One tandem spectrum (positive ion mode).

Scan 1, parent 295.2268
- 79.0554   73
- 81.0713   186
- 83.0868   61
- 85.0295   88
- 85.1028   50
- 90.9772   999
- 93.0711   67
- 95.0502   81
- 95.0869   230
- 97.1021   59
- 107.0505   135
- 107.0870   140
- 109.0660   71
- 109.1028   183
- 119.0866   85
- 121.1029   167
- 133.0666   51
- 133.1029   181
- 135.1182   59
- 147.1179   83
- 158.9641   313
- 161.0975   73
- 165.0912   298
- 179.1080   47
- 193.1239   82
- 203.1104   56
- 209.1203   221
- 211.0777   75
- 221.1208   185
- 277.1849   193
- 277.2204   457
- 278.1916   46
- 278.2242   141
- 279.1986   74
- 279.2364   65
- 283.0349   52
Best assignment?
Tentative composition C18H31O3+. Some main peaks are unassigned, so the spectrum may be mixed. Observed at 5.0 min.

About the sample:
Listed for the study as a whole: Homo sapiens, environmental samples
Acquired on: Orbitrap (Q-Exactive)
Study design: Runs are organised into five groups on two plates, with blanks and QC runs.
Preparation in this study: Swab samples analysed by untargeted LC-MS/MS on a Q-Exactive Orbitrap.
Material: swab
